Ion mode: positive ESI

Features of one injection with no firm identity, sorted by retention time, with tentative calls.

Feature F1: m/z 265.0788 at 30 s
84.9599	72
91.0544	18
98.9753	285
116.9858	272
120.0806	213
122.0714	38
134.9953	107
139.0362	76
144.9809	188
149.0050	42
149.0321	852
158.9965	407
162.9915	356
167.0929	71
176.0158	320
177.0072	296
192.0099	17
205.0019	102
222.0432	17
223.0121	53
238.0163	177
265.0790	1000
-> Likely Thymidine, Cc1cn(C2CC(O)C(CO)O2)c(=O)[nH]c1=O (C10H14N2O5, [M+Na]+).

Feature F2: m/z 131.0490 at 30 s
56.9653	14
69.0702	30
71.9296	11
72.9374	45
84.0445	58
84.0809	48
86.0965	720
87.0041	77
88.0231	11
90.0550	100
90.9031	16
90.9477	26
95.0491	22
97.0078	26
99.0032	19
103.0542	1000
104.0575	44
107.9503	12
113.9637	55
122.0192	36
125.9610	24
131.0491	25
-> Mass differences fit CO to 103.0542. Small ions: 103.0542 C8H7+.

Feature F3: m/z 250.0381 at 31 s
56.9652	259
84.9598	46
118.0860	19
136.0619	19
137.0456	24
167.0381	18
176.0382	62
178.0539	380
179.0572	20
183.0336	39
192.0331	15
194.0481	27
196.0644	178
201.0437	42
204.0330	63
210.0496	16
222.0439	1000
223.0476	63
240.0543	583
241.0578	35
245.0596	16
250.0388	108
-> Probably not a sample metabolite as such: calcium adduct ion, CaC10H12NO4+.

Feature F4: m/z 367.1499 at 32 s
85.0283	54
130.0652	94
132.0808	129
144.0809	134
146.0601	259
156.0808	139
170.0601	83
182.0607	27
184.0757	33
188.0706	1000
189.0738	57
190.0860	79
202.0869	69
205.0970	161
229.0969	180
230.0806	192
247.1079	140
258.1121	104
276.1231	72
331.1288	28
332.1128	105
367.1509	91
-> [M+H]+ of C17H22N2O7; best candidate, uncertain: Tryptophan 2-C-mannoside, NC(Cc1c(C2OC(CO)C(O)C(O)C2O)[nH]c2ccccc12)C(=O)O.
Fragment ions: 367.1509: precursor; 332.1128: C17H18NO6+; 276.1231: C15H18NO4+; 258.1121: C15H16NO3+; 247.1079: C13H15N2O3+; 230.0806: C13H12NO3+; 229.0969: C13H13N2O2+; 205.0970: C11H13N2O2+; 202.0869: C12H12NO2+; 190.0860: C11H12NO2+; 188.0706: C11H10NO2+; 170.0601: C11H8NO+; 156.0808: C11H10N+; 146.0601: C9H8NO+; 144.0809: C10H10N+; 132.0808: C9H10N+; 130.0652: C9H8N+; 85.0283: C4H5O2+
Possible structures for C17H22N2O7 [M+H]+ (probability): Tryptophan 2-C-mannoside, NC(Cc1c(C2OC(CO)C(O)C(O)C2O)[nH]c2ccccc12)C(=O)O, p=0.52; 1-beta-D-Glucopyranosyl-L-tryptophan, NC(Cc1cn(C2OC(CO)C(O)C(O)C2O)c2ccccc12)C(=O)O, p=0.17; not listed, p=0.31

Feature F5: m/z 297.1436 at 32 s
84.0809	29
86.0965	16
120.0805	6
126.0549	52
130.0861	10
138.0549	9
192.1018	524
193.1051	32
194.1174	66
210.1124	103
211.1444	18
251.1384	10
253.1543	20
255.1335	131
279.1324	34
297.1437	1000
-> Ion C14H21N2O5+, likely [M+H]+ of C14H20N2O5; structure open.
Fragment ions: 297.1437: precursor; 255.1335: C12H19N2O4+; 210.1124: C11H16NO3+; 194.1174: C11H16NO2+; 192.1018: C11H14NO2+; 126.0549: C6H8NO2+; 84.0809: C5H10N+
Possible structures for C14H20N2O5 [M+H]+ (probability): CC(=O)NC(CCCCn1cc(O)c(=O)cc1C)C(=O)O (in silico), p=0.10; CC(=O)NC(CCCCn1ccc(=O)c(O)c1C)C(=O)O (in silico), p=0.05; CC(=O)NC(CCCCNCC(=O)c1ccco1)C(=O)O (in silico), p=0.03; not listed, p=0.82

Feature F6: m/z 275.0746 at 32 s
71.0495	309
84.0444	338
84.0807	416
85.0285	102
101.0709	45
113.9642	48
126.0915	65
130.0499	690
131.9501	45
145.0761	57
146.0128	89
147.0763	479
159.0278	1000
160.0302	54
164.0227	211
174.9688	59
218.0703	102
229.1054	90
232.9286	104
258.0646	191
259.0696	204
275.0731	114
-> Tentative composition C10H12N4NaO4+. Another ion of the same compound would help confirm this.
Fragment ions: 275.0731: precursor; 159.0278: C5H4N4NaO+; 145.0761: C9H9N2+; 130.0499: C5H8NO3+; 126.0915: C7H12NO+; 101.0709: C4H9N2O+; 85.0285: C4H5O2+; 84.0807: C5H10N+; 84.0444: C4H6NO+; 71.0495: C4H7O+

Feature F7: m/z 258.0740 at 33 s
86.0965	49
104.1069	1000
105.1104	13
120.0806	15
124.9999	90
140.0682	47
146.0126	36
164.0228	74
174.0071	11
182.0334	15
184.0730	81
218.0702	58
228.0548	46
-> [M+K]+ of C9H17NO5; best candidate, uncertain: pantothenic acid, CC(C)(CO)C(O)C(=O)NCCC(=O)O. Another ion of the same compound would help confirm this.
Fragment ions: 184.0730: C7H15KNO2+; 124.9999: C4H6KO2+; 104.1069: C5H14NO+; 86.0965: C5H12N+

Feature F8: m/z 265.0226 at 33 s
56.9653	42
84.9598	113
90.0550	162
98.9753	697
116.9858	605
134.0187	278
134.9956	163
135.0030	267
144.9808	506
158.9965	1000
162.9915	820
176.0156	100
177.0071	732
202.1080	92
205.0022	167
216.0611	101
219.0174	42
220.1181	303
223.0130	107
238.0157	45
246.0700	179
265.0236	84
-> Probably not a sample metabolite as such: calcium adduct ion, CaC7H13O8+. This scan alone may not settle the call.

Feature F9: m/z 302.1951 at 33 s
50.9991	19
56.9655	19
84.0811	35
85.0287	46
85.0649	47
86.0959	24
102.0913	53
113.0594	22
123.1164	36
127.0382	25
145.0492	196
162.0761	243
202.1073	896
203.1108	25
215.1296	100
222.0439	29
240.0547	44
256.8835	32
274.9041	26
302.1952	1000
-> Likely CC1(C)CC(O)CC(C)(C)N1CCOC(=O)CCC(=O)O (C15H27NO5, [M+H]+).
Fragment ions: 302.1952: precursor; 215.1296: C14H17NO+•; 202.1073: C9H16NO4+; 162.0761: C6H12NO4+; 145.0492: C6H9O4+ (*CCOC(=O)CCC(=O)O); 123.1164: C9H15+; 102.0913: C5H12NO+; 85.0649: C5H9O+; 85.0287: C4H5O2+
Possible structures for C15H27NO5 [M+H]+ (probability): CC1(C)CC(O)CC(C)(C)N1CCOC(=O)CCC(=O)O, p=0.72; not listed, p=0.28

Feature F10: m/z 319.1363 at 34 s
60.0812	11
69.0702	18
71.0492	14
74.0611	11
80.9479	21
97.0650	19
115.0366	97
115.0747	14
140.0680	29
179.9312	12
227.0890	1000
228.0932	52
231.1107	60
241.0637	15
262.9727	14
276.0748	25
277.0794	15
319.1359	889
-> Ion C12H24NaO8+, likely [M+Na]+ of C12H24O8; structure open.
Fragment ions: 319.1359: precursor; 227.0890: C9H16NaO5+; 115.0366: C3H8NaO3+

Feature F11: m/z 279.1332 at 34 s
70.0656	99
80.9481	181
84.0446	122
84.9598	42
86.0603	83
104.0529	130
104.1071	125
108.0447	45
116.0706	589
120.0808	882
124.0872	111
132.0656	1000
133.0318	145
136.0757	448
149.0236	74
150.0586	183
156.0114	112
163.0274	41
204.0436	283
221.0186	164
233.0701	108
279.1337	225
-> Tentatively NC(Cc1ccccc1)C(=O)N1CC(O)CC1C(=O)O or a related isomer (C14H18N2O4, [M+H]+).
Fragment ions: 279.1337: precursor; 149.0236: C8H5O3+; 136.0757: C8H10NO+; 132.0656: C5H10NO3+; 120.0808: C8H10N+; 116.0706: C5H10NO2+; 108.0447: C6H6NO+; 104.1071: C5H14NO+; 86.0603: C4H8NO+; 84.0446: C4H6NO+; 70.0656: C4H8N+
Possible structures for C14H18N2O4 [M+H]+ (probability): NC(Cc1ccccc1)C(=O)N1CC(O)CC1C(=O)O, p=0.60; not listed, p=0.40

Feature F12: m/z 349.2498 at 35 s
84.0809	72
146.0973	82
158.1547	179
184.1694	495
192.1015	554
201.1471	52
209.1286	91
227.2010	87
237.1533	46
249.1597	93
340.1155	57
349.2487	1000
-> Ion C20H33N2O3+, likely [M+H]+ of C20H32N2O3; structure open.
Fragment ions: 349.2487: precursor; 249.1597: C14H21N2O2+; 227.2010: C14H27O2+; 209.1286: C11H17N2O2+; 192.1015: C11H14NO2+; 184.1694: C11H22NO+; 158.1547: C9H20NO+; 146.0973: C10H12N+; 84.0809: C5H10N+
Possible structures for C20H32N2O3 [M+H]+ (probability): CC1(C)CC(O)CC(C)(C)N1CCNC(Cc1ccccc1)C(=O)O (in silico), p=0.22; not listed, p=0.78

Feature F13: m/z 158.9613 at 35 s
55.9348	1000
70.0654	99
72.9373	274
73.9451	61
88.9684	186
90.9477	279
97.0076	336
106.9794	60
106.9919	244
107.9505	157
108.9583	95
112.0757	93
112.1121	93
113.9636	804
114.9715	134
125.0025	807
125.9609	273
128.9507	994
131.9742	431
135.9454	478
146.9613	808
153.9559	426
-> Likely inorganic or metal-containing ion.

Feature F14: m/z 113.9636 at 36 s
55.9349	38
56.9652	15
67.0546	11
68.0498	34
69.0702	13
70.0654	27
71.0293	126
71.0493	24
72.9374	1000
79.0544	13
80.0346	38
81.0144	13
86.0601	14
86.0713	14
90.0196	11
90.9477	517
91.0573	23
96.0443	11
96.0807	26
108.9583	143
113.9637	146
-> Probably not a sample metabolite as such: iron adduct ion, FeC2H4NO+.

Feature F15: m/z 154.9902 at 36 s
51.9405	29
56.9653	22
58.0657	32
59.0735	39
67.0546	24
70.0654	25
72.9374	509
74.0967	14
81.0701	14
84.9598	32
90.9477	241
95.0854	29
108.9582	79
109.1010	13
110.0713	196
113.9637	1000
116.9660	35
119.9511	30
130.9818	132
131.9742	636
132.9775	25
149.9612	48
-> Likely inorganic or metal-containing ion.

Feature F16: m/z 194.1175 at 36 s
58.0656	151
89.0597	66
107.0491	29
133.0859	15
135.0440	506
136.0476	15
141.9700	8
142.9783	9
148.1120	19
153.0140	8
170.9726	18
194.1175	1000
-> [M]+ of C11H16NO2; best candidate, uncertain: (4-carboxyphenyl)methyl-trimethylazanium, C[N+](C)(C)Cc1ccc(C(=O)O)cc1.
Fragment ions: 194.1175: precursor; 135.0440: C8H7O2+; 107.0491: C7H7O+; 58.0656: C3H8N+
Possible structures for C11H16NO2 [M]+ (probability): (4-carboxyphenyl)methyl-trimethylazanium, C[N+](C)(C)Cc1ccc(C(=O)O)cc1, p=0.57; (3-carboxyphenyl)methyl-trimethylazanium, C[N+](C)(C)Cc1cccc(C(=O)O)c1, p=0.06; not listed, p=0.37

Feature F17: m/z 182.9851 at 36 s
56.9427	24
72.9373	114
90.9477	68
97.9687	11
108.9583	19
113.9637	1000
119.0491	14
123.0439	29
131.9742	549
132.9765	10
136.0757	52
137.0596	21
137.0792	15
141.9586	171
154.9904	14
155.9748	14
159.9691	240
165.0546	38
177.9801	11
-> Likely inorganic or metal-containing ion.

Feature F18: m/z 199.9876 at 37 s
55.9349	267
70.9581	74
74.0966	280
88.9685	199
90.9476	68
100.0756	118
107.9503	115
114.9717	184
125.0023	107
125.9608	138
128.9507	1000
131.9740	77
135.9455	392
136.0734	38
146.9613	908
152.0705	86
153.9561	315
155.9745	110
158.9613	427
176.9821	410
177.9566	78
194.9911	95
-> Likely inorganic or metal-containing ion.

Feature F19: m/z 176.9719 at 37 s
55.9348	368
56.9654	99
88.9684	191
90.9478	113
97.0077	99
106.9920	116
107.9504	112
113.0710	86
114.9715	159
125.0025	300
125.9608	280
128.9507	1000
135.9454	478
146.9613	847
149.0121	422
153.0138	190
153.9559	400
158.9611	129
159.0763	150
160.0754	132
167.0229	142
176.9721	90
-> Likely inorganic or metal-containing ion.

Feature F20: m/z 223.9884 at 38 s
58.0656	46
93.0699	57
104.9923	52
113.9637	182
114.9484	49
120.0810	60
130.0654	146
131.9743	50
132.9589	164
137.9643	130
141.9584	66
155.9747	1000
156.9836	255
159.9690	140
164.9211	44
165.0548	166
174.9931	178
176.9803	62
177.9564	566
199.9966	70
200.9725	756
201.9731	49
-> Likely inorganic or metal-containing ion.

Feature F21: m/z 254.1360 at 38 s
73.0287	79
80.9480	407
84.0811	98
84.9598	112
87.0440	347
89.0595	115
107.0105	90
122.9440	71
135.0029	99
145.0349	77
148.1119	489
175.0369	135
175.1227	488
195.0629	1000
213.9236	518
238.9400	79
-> Ion C11H21NNaO4+, likely [M+Na]+ of C11H21NO4; structure open. This scan alone may not settle the call.
Fragment ions: 195.0629: C8H12NaO4+; 148.1119: C10H14N+; 107.0105: C4H4NaO2+; 89.0595: C4H9O2+; 87.0440: C4H7O2+; 84.0811: C5H10N+; 73.0287: C3H5O2+

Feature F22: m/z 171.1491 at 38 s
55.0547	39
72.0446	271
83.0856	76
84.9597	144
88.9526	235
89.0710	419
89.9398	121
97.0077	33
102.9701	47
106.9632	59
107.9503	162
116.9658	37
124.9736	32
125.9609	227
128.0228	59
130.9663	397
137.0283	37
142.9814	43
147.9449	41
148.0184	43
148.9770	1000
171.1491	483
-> Tentative composition C9H19N2O+. Much of the strong signal is not assigned to this ion.
